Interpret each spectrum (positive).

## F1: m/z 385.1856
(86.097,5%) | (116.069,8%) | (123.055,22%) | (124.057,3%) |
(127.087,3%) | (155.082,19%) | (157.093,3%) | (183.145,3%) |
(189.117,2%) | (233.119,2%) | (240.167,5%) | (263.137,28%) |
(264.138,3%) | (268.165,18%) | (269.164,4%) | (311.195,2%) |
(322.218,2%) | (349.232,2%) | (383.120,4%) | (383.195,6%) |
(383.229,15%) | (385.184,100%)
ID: Low-mass fragments fit 116.069 C5H10NO2+, 86.097 C5H12N+. Tentative formulas, best first: C20H25N4O4+ (68% of fragment height). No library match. Retention 156 s.

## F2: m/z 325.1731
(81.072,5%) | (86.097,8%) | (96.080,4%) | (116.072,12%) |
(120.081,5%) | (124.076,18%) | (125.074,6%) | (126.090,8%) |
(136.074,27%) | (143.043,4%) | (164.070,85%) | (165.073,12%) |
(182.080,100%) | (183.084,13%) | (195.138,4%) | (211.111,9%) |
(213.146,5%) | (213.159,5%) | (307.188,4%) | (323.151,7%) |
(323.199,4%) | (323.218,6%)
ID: Best ion formula, uncertain: C16H25N2O5+. The call may need more than this one scan. (p = 0.69). Retention 157 s.
Assigned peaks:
  213.159: C11H21N2O2+
  213.146: C12H21O3+
  211.111: C15H15O+
  195.138: C12H19O2+
  182.080: C9H12NO3+
  164.070: C9H10NO2+
  143.043: C5H7N2O3+
  136.074: C8H10NO+
  126.090: C7H12NO+
  124.076: C7H10NO+
  120.081: C8H10N+
  96.080: C6H10N+
  86.097: C5H12N+

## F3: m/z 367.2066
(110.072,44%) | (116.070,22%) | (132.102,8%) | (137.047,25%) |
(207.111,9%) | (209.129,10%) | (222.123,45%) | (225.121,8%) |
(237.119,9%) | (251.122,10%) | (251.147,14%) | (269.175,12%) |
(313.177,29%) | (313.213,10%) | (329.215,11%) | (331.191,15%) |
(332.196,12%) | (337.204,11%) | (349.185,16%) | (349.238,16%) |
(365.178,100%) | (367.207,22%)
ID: Best ion formula, uncertain: C20H31O6+. A better scan would help confirm this. Retention 157 s.

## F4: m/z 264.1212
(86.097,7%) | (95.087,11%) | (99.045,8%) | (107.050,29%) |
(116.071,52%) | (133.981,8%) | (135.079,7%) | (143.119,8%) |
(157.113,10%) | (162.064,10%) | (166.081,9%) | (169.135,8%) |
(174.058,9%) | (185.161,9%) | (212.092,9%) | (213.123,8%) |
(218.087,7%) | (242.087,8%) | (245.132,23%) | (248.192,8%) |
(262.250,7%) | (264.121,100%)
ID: Best ion formula, uncertain: C14H18NO4+. Retention 158 s.

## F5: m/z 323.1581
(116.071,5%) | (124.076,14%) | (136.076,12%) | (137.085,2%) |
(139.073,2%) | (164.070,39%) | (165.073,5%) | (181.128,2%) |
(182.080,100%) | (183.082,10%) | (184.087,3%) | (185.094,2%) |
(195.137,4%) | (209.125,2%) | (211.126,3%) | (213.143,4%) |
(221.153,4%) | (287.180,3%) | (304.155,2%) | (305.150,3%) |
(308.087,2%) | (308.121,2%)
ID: Best ion formula, uncertain: C16H23N2O5+. (p = 0.51). Retention 159 s.
Assigned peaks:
  195.137: C12H19O2+
  182.080: C9H12NO3+
  164.070: C9H10NO2+
  136.076: C8H10NO+
  124.076: C7H10NO+
  116.071: C5H10NO2+

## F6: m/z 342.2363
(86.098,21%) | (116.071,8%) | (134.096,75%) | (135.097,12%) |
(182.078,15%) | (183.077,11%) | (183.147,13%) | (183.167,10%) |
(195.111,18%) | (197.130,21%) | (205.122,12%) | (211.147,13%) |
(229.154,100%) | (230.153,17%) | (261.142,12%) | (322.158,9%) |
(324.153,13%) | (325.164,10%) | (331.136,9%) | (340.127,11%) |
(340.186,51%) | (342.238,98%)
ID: Likely diprotin A, CCC(C)C(N)C(=O)N1CCCC1C(=O)NC(C(=O)O)C(C)CC or a close isomer (C17H31N3O4, [M+H]+). Likely class: Carboxylic acids and derivatives. A better scan would help confirm this. (p = 0.87). Retention 159 s.
Ranked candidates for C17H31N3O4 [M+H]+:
  diprotin A, CCC(C)C(N)C(=O)N1CCCC1C(=O)NC(C(=O)O)C(C)CC, p=0.29
  Leu-Pro-Ile, CCC(C)C(NC(=O)C1CCCN1C(=O)C(N)CC(C)C)C(=O)O, p=0.06
  Ile-Pro-Leu, CCC(C)C(N)C(=O)N1CCCC1C(=O)NC(CC(C)C)C(=O)O, p=0.03
  Leu-Pro-Leu, CC(C)CC(N)C(=O)N1CCCC1C(=O)NC(CC(C)C)C(=O)O, p=0.03
  not listed, p=0.59
Assigned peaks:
  342.238: C17H32N3O4+ (precursor)
  230.153: C15H20NO+
  229.154: C11H21N2O3+
  211.147: C16H19+
  197.130: C15H17+
  195.111: C10H15N2O2+
  183.147: C10H19N2O+
  182.078: C9H12NO3+
  134.096: C9H12N+
  116.071: C5H10NO2+

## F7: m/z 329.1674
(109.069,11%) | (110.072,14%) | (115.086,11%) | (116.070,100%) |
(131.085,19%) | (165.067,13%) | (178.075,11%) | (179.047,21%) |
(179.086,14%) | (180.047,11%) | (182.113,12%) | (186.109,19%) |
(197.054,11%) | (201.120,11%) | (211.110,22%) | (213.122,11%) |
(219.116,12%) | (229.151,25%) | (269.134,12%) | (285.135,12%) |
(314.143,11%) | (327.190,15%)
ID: Ion C15H25N2O6+, likely [M+H]+ of C15H24N2O6; structure open. A better scan would help confirm this. (p = 0.71). Retention 160 s.
Assigned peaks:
  269.134: C14H21O5+ (loss of CH4N2O)
  229.151: C11H21N2O3+
  213.122: C10H17N2O3+
  197.054: C8H9N2O4+
  179.086: C14H11+
  179.047: C13H7O+
  165.067: C13H9+
  131.085: C10H11+
  116.070: C5H10NO2+
  115.086: C5H11N2O+

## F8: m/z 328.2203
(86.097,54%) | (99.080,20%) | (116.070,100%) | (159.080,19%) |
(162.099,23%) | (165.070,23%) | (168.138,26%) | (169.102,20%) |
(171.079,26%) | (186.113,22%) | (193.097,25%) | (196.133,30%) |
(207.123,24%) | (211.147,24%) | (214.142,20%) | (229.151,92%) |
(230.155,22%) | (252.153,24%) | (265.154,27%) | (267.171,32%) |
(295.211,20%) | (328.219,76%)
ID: Ion C16H30N3O4+, likely [M+H]+ of C16H29N3O4; structure open. A better scan would help confirm this. (p = 0.90). Retention 163 s.
Ranked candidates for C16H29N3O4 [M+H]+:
  Diprotin B, CC(C)CC(NC(=O)C1CCCN1C(=O)C(N)C(C)C)C(=O)O, p=0.07
  CCC(C)C(NC(=O)C1CCCN1C(=O)C(N)C(C)C)C(=O)O, p=0.03
  not listed, p=0.90
Assigned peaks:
  328.219: C16H30N3O4+ (precursor)
  267.171: C14H23N2O3+ (loss of C2H7NO)
  265.154: C14H21N2O3+ (loss of C2H9NO)
  229.151: C11H21N2O3+ (loss of C5H9NO)
  214.142: C11H20NO3+
  196.133: C11H18NO2+
  186.113: C9H16NO3+
  171.079: C12H11O+
  169.102: C13H13+
  168.138: C10H18NO+
  165.070: C13H9+
  159.080: C11H11O+
  116.070: C5H10NO2+
  99.080: C6H11O+
  86.097: C5H12N+

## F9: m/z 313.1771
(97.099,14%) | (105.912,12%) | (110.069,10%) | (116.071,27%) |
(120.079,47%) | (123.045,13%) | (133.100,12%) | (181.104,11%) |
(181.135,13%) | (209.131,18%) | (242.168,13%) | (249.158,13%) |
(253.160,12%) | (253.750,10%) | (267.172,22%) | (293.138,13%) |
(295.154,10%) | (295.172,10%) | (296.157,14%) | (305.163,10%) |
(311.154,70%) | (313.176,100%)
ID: Precursor loses CH2O2 to 267.172, C5H8O4 to 181.135. Low-mass fragments fit 116.071 C5H10NO2+, 97.099 C7H13+. No confident formula. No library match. Retention 163 s.

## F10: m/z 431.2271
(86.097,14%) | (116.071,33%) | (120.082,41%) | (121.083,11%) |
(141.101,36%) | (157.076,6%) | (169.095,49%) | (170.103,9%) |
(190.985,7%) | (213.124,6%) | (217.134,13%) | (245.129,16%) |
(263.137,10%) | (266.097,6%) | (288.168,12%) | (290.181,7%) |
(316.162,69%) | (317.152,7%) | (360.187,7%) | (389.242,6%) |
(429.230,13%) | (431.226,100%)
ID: Best ion formula, uncertain: C22H31N4O5+. A better scan would help confirm this. (p = 0.83). Retention 164 s.
Assigned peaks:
  431.226: C22H31N4O5+ (precursor)
  360.187: C19H26N3O4+ (loss of C3H5NO)
  316.162: C17H22N3O3+
  288.168: C16H22N3O2+
  263.137: C14H19N2O3+
  217.134: C13H17N2O+
  169.095: C8H13N2O2+
  157.076: C10H9N2+
  141.101: C7H13N2O+
  116.071: C5H10NO2+
  86.097: C5H12N+

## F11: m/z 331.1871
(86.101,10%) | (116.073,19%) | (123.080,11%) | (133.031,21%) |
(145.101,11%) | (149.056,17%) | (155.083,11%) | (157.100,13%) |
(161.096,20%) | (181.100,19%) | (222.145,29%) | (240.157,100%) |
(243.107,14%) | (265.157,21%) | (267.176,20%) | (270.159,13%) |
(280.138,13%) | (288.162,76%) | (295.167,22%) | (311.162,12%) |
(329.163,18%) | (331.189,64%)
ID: Composition C20H27O4+; not identified further. A better scan would help confirm this. Some main peaks are unassigned, so the spectrum may be mixed. Retention 164 s.

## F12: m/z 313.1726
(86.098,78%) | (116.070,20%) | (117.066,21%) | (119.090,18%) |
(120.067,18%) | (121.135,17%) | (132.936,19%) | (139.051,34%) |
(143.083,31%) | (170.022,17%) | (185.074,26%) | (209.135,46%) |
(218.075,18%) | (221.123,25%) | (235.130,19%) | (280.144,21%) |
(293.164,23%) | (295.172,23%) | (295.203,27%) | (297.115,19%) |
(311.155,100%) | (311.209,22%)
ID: Precursor loses HF to 293.164. Low-mass fragments fit 116.070 C5H10NO2+. No confident formula. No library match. Retention 164 s.

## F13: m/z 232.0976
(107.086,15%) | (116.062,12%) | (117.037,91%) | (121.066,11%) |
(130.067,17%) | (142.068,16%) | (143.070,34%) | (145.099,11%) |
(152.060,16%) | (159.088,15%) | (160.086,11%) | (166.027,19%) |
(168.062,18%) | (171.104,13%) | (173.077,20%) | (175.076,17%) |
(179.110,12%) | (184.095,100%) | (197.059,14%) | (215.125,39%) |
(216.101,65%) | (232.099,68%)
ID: Tentatively 1-(4-methylsulfanylbutanoyl)pyrrolidine-2-carboxylic acid, CSCCCC(=O)N1CCCC1C(=O)O (C10H17NO3S, [M+H]+). Likely class: Carboxylic acids and derivatives. A better scan would help confirm this. (p = 0.58). Retention 165 s.
Ranked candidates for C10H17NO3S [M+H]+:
  1-(4-methylsulfanylbutanoyl)pyrrolidine-2-carboxylic acid, CSCCCC(=O)N1CCCC1C(=O)O, p=0.58
  not listed, p=0.42
Assigned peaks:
  232.099: C10H18NO3S+ (precursor)
  184.095: C9H14NO3+ (loss of CH4S)
  175.076: C8H15O2S+ (loss of C2H3NO)
  143.070: C7H11O3+ (loss of C3H7NS)
  142.068: C7H12NS+ (loss of C3H6O3)
  130.067: C6H12NS+
  121.066: C5H13OS+
  117.037: C5H9OS+
  107.086: C8H11+

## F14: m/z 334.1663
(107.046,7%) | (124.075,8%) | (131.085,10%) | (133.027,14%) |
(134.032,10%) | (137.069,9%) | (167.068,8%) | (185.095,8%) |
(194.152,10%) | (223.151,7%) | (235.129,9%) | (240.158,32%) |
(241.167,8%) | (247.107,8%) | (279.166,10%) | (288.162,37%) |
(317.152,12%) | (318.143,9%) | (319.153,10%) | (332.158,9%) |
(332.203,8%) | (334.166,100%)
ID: Ion C15H28NO5S+, likely [M+H]+ of C15H27NO5S; structure open. Likely class: Carboxylic acids and derivatives. A better scan would help confirm this. (p = 0.88). Retention 166 s.
Ranked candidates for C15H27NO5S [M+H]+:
  CSCCC(NC(=O)CCCCCCCCC(=O)O)C(=O)O (in silico), p=0.13
  not listed, p=0.87
Assigned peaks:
  334.166: C15H28NO5S+ (precursor)
  288.162: C14H26NO3S+ (loss of CH2O2)
  240.158: C13H22NO3+ (loss of C2H6O2S)
  235.129: C14H19O3+ (loss of CH9NO2S)
  194.152: C12H20NO+
  185.095: C13H13O+
  167.068: C9H11O3+
  133.027: C8H5O2+
  131.085: C10H11+
  124.075: C7H10NO+

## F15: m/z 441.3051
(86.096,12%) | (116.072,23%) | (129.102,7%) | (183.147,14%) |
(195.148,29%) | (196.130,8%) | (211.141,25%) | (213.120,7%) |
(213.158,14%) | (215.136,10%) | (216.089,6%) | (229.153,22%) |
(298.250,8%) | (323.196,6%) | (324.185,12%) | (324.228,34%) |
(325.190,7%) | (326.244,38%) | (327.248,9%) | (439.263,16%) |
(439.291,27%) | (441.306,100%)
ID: Ion C22H41N4O5+, likely [M+H]+ of C22H40N4O5; structure open. A better scan would help confirm this. (p = 0.88). Retention 166 s.
Assigned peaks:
  441.306: C22H41N4O5+ (precursor)
  326.244: C17H32N3O3+
  324.228: C17H30N3O3+
  323.196: C17H27N2O4+
  229.153: C11H21N2O3+
  215.136: C10H19N2O3+
  213.158: C11H21N2O2+
  195.148: C11H19N2O+
  183.147: C10H19N2O+
  129.102: C6H13N2O+
  116.072: C5H10NO2+
  86.096: C5H12N+

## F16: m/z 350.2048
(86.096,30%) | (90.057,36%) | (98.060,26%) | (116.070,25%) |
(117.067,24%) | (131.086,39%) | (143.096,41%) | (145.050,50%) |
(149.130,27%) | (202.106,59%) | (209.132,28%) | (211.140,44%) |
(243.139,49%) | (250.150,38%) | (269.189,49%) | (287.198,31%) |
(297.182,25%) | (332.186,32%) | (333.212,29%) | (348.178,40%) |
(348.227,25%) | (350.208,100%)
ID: Ion C18H28N3O4+, likely [M+H]+ of C18H27N3O4; structure open. A better scan would help confirm this. (p = 0.72). Retention 166 s.
Ranked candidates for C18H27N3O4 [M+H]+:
  Leu-Ala-Phe, CC(C)CC(N)C(=O)NC(C)C(=O)NC(Cc1ccccc1)C(=O)O, p=0.11
  Ala-Leu-Phe, CC(C)CC(NC(=O)C(C)N)C(=O)NC(Cc1ccccc1)C(=O)O, p=0.08
  Ala-Ile-Phe, CCC(C)C(NC(=O)C(C)N)C(=O)NC(Cc1ccccc1)C(=O)O, p=0.08
  Ile-Ala-Phe, CCC(C)C(N)C(=O)NC(C)C(=O)NC(Cc1ccccc1)C(=O)O, p=0.07
  not listed, p=0.66
Assigned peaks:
  350.208: C18H28N3O4+ (precursor)
  243.139: C16H19O2+
  209.132: C16H17+
  202.106: C9H16NO4+
  145.050: C6H9O4+
  131.086: C10H11+
  117.067: C4H9N2O2+
  116.070: C5H10NO2+
  98.060: C5H8NO+
  86.096: C5H12N+

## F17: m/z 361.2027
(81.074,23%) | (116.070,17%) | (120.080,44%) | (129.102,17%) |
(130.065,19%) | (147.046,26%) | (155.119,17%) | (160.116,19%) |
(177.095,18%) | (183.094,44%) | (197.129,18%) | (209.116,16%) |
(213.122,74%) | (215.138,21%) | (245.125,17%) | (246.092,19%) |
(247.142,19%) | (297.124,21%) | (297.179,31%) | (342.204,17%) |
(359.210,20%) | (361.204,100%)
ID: Low-mass fragments fit 130.065 C9H8N+, 116.070 C5H10NO2+. No confident formula. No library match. Retention 166 s.

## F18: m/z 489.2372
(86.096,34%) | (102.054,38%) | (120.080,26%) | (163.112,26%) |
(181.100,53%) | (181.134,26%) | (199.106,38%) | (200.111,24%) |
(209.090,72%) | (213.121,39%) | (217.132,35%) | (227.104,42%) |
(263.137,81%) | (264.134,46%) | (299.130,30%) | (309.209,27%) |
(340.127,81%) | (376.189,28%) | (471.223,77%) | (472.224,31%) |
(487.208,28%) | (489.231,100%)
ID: Precursor loses H2O to 471.223. Low-mass fragments fit 120.080 C8H10N+, 102.054 C4H8NO2+, 86.096 C5H12N+. Tentative formulas, best first: C29H33N2O5+ (92% of fragment height). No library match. Retention 167 s.

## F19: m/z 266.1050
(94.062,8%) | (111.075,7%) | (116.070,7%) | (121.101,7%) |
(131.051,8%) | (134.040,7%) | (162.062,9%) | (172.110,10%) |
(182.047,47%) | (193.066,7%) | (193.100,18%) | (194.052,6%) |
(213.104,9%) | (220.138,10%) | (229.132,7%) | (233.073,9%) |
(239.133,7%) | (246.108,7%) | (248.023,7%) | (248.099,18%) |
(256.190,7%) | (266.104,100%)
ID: Low-mass fragments fit 121.101 C9H13+, 116.070 C5H10NO2+. No confident formula. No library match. Retention 168 s.

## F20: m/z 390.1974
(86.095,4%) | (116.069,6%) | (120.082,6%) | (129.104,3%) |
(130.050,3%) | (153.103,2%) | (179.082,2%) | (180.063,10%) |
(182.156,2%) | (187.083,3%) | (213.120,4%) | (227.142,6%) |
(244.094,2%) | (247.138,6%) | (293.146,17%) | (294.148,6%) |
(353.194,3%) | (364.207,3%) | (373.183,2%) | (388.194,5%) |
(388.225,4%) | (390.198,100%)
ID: Ion C18H29N3NaO5+, likely [M+Na]+ of C18H29N3O5; structure open. Another ion of the same compound would help confirm this. (p = 0.89). Retention 169 s.
Assigned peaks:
  390.198: C18H29N3NaO5+ (precursor)
  247.138: C12H20N2NaO2+
  244.094: C12H15NNaO3+
  227.142: C16H19O+
  187.083: C9H12N2NaO+
  130.050: C5H8NO3+
  116.069: C5H10NO2+
  86.095: C5H12N+

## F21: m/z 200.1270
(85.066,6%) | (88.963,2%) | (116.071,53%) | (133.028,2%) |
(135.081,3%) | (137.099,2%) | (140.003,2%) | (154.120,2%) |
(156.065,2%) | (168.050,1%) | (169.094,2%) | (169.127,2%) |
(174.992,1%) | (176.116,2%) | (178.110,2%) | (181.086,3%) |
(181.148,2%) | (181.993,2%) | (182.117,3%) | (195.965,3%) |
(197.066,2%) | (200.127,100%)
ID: Ion C10H18NO3+, likely [M+H]+ of C10H17NO3; structure open. A better scan would help confirm this. (p = 0.85). Retention 171 s.
Assigned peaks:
  200.127: C10H18NO3+ (precursor)
  182.117: C10H16NO2+ (loss of H2O)
  135.081: C9H11O+ (loss of CH7NO2)
  116.071: C5H10NO2+ (loss of C5H8O)
  85.066: C5H9O+

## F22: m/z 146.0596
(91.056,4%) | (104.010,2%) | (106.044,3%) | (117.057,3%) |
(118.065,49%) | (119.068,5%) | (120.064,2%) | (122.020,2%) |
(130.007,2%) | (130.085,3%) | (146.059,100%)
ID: Composition C9H8NO+; not identified further. Likely class: Indoles and derivatives. A better scan would help confirm this. (p = 0.98). Retention 171 s.
Assigned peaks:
  146.059: C9H8NO+ (precursor)
  118.065: C8H8N+ (loss of CO)

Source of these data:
Source: Mus musculus
Acquired on: maXis
Sample: antibiotics: none; material: feces; treatment: high-fat diet; strain: FVB; health: FVB, NASH driven HCC, no IgA; genotype: Iga knockout; method: reverse phase C18, ESI positive, maXis Impact HD; time: 5 months; extract: ethanol-water (9:1)
Title: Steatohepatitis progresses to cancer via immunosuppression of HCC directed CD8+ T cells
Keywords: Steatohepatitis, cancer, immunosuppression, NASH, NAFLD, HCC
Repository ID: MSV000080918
